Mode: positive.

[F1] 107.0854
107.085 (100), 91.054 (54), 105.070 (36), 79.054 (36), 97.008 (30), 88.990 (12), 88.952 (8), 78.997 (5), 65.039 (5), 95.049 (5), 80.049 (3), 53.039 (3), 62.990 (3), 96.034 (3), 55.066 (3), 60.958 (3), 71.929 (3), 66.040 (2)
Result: The ion is C8H11+. This scan alone may not settle the call. Retention time: 2.2 min.
Peaks:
107.085 = precursor
91.054 = C7H7+ loss of CH4
79.054 = C6H7+ loss of C2H4
65.039 = C5H5+ loss of C3H6
53.039 = C4H5+ loss of C4H6

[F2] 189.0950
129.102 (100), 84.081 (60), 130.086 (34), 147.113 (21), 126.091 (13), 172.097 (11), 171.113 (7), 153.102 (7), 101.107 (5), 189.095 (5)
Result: Unassigned. Retention time: 2.3 min.

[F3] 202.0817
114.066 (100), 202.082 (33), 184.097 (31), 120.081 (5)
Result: C7H12N3O4+; most likely C7H11N3O4 as [M+H]+. No structure assigned. Retention time: 2.3 min.
Peaks:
202.082 = precursor
114.066 = C4H8N3O+ loss of C3H4O3

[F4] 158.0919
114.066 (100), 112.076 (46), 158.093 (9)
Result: Tentative composition C6H12N3O2+. Retention time: 2.3 min.
Peaks:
158.093 = precursor
114.066 = C4H8N3O+ loss of C2H4O

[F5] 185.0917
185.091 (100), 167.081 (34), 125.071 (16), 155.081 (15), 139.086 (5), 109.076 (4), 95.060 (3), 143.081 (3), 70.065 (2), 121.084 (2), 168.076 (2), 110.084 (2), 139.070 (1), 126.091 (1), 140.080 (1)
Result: The ion is C8H13N2O3+. This scan alone may not settle the call. Retention time: 2.3 min.
Peaks:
185.091 = precursor
167.081 = C8H11N2O2+ loss of H2O
155.081 = C7H11N2O2+ loss of CH2O
143.081 = C6H11N2O2+ loss of C2H2O
139.086 = C7H11N2O+ loss of CH2O2
126.091 = C7H12NO+ loss of CHNO2
125.071 = C6H9N2O+ loss of C2H4O2
109.076 = C6H9N2+ loss of C2H4O3
95.060 = C5H7N2+ loss of C3H6O3
70.065 = C4H8N+

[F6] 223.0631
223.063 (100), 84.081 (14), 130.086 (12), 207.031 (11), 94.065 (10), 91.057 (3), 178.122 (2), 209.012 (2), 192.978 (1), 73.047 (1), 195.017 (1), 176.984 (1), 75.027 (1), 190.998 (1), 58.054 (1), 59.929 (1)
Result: Reads as metal adduct ion. Retention time: 2.3 min.

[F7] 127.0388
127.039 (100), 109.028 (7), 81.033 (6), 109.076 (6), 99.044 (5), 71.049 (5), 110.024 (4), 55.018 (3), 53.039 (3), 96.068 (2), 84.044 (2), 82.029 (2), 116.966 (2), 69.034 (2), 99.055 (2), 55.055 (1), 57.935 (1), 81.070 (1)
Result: Neutral losses: H2O to 109.028, CO to 99.044, CH2O2 to 81.033, C2H2O3 to 53.039. By mass alone: 109.028 C6H5O2+, 99.044 C5H7O2+, 82.029 C4H4NO+, 81.033 C5H5O+, 71.049 C4H7O+, 69.034 C4H5O+, 55.055 C4H7+, 55.018 C3H3O+, 53.039 C4H5+. Retention time: 2.3 min.

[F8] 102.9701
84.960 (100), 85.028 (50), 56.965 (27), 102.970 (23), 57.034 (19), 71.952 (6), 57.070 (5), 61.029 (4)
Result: Reads as inorganic or metal-containing ion. This scan alone may not settle the call. Retention time: 2.3 min.

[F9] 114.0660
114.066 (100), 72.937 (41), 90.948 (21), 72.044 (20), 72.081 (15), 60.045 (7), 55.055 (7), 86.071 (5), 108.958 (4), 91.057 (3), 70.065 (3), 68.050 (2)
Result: The ion is C4H8N3O+. This scan alone may not settle the call. Retention time: 2.3 min.

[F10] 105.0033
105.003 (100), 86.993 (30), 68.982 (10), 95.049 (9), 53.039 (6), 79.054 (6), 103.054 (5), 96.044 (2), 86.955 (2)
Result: Neutral losses: H2O to 86.993, 2 H2O to 68.982. Retention time: 2.3 min.

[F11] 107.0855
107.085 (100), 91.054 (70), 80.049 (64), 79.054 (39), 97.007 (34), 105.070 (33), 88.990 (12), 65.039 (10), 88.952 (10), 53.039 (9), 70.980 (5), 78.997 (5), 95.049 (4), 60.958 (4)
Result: The ion is C8H11+. Retention time: 2.4 min.

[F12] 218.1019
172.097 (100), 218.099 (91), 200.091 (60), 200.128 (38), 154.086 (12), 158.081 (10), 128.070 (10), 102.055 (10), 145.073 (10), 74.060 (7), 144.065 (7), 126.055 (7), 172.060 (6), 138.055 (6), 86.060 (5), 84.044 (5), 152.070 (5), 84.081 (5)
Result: Neutral losses: H2O to 200.091, CH2O2 to 172.097, C2H4O2 to 158.081, CH2O2 + H2O to 154.086. By mass alone: 172.097 C8H14NO3+, 172.060 C7H10NO4+, 158.081 C7H12NO3+, 154.086 C8H12NO2+, 152.070 C8H10NO2+, 144.065 C6H10NO3+, 128.070 C6H10NO2+, 126.055 C6H8NO2+, 102.055 C4H8NO2+, 86.060 C4H8NO+, 84.081 C5H10N+, 84.044 C4H6NO+, 74.060 C3H8NO+. Retention time: 2.4 min.

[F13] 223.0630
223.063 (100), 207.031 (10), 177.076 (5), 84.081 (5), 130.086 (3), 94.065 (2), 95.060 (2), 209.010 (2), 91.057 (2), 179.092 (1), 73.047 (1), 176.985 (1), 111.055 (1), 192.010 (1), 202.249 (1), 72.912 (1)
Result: Reads as metal adduct ion. Retention time: 2.4 min.

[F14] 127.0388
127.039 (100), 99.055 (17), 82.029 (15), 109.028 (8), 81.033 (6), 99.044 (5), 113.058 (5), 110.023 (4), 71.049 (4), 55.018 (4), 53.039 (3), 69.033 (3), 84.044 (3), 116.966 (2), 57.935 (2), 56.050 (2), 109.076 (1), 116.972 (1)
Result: The ion is C6H7O3+. Retention time: 2.4 min.

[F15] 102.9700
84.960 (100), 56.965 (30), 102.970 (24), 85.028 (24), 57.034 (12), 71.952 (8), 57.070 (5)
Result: Reads as inorganic or metal-containing ion. This scan alone may not settle the call. Retention time: 2.4 min.

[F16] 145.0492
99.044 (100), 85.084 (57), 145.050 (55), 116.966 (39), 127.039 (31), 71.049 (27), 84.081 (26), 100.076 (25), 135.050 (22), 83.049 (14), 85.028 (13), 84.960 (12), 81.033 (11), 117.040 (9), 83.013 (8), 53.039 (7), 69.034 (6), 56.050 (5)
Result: Neutral losses: H2O to 127.039, CH2O2 to 99.044, C2H4O2 to 85.028, C2H2O3 to 71.049. By mass alone: 127.039 C6H7O3+, 99.044 C5H7O2+, 85.028 C4H5O2+, 83.049 C5H7O+, 83.013 C4H3O2+, 81.033 C5H5O+, 71.049 C4H7O+, 69.034 C4H5O+, 53.039 C4H5+. Retention time: 2.5 min.

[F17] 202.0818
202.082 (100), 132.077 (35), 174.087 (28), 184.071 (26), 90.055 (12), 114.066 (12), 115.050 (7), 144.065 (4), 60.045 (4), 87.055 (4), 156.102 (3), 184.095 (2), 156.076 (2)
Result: Neutral losses: H2O to 184.071, CO to 174.087. By mass alone: 174.087 C6H12N3O3+, 144.065 C6H10NO3+, 115.050 C4H7N2O2+, 114.066 C4H8N3O+, 90.055 C3H8NO2+, 87.055 C3H7N2O+, 60.045 C2H6NO+. Retention time: 2.5 min.

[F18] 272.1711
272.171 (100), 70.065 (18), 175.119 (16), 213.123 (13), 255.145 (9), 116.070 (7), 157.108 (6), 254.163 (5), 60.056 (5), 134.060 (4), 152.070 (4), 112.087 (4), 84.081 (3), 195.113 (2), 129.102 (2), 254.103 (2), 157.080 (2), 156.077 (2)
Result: [M+H]+ of C11H21N5O3; a weak lead is Prolylarginine, N=C(N)NCCCC(NC(=O)C1CCCN1)C(=O)O or something close to it. Retention time: 2.5 min.
Peaks:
272.171 = precursor
255.145 = C11H19N4O3+ loss of NH3
213.123 = C10H17N2O3+ loss of CH5N3
195.113 = C10H15N2O2+ loss of CH7N3O
175.119 = C6H15N4O2+ loss of C5H7NO
157.108 = C6H13N4O+
156.077 = C6H10N3O2+
152.070 = C8H10NO2+
134.060 = C8H8NO+
129.102 = C6H13N2O+
116.070 = C5H10NO2+
112.087 = C5H10N3+
84.081 = C5H10N+
70.065 = C4H8N+
Ranked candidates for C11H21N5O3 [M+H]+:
Prolylarginine, N=C(N)NCCCC(NC(=O)C1CCCN1)C(=O)O, p=49%
not listed, p=51%

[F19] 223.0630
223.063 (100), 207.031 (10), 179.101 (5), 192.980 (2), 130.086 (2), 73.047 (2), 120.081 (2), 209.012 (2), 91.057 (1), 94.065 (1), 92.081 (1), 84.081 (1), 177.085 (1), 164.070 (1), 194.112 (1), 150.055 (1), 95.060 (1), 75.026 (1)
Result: Reads as metal adduct ion. This scan alone may not settle the call. Retention time: 2.5 min.

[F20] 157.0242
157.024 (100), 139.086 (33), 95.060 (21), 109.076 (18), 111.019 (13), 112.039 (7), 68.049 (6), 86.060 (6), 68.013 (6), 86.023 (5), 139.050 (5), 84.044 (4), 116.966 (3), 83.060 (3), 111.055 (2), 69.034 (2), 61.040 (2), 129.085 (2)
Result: The ion is C5H5N2O4+. This scan alone may not settle the call. Retention time: 2.6 min.

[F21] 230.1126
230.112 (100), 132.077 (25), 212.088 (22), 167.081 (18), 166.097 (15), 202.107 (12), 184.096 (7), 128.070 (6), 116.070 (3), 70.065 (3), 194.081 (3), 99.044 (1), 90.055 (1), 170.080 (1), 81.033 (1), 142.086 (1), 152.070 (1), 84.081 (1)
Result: Tentative composition C9H16N3O4+. This scan alone may not settle the call. Retention time: 2.6 min.
Peaks:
230.112 = precursor
170.080 = C8H12NO3+ loss of CH4N2O
167.081 = C8H11N2O2+ loss of CH5NO2
166.097 = C8H12N3O+ loss of CH2O2 + H2O
152.070 = C8H10NO2+ loss of CH6N2O2
142.086 = C7H12NO2+ loss of C2H4N2O2
132.077 = C4H10N3O2+ loss of C5H6O2
128.070 = C6H10NO2+
116.070 = C5H10NO2+
99.044 = C5H7O2+
90.055 = C3H8NO2+
84.081 = C5H10N+
81.033 = C5H5O+
70.065 = C4H8N+

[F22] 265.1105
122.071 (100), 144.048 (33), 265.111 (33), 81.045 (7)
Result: Tentative composition C12H17N4OS+. Retention time: 2.6 min.
Peaks:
265.111 = precursor
144.048 = C6H10NOS+
122.071 = C6H8N3+
81.045 = C4H5N2+

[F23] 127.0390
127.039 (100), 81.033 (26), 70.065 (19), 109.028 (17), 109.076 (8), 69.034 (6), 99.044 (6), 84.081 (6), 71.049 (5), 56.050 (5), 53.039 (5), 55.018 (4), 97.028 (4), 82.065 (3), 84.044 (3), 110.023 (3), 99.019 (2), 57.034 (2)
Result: Neutral losses: H2O to 109.028, CO to 99.044, CH2O2 to 81.033, C2H2O3 to 53.039. By mass alone: 109.028 C6H5O2+, 99.044 C5H7O2+, 99.019 C3H3N2O2+, 97.028 C5H5O2+, 81.033 C5H5O+, 71.049 C4H7O+, 69.034 C4H5O+, 57.034 C3H5O+, 55.018 C3H3O+, 53.039 C4H5+. Retention time: 2.6 min.

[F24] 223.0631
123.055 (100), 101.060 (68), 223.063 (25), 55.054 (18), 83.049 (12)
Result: Reads as siloxane background ion. This scan alone may not settle the call. Retention time: 2.8 min.

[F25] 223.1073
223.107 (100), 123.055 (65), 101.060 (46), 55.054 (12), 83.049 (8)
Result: [M]+ of C11H15N2O3; a weak lead is 5-(3-carbamoylpyridin-1-ium-1-yl)pentanoic acid, NC(=O)c1ccc[n+](CCCCC(=O)O)c1 or something close to it. Retention time: 2.8 min.
Peaks:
223.107 = precursor
123.055 = C6H7N2O+
101.060 = C5H9O2+
83.049 = C5H7O+
55.054 = C4H7+
Ranked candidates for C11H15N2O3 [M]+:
5-(3-carbamoylpyridin-1-ium-1-yl)pentanoic acid, NC(=O)c1ccc[n+](CCCCC(=O)O)c1, p=48%
5-(4-carbamoylpyridin-1-ium-1-yl)pentanoic acid, NC(=O)c1cc[n+](CCCCC(=O)O)cc1, p=12%
not listed, p=40%

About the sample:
Organism: Homo sapiens
Sample metadata: method: LC-MS/MS positive, data-dependent MS2 setting IE2; extract: wet; material: stool; treatment: omnivore diet
Study: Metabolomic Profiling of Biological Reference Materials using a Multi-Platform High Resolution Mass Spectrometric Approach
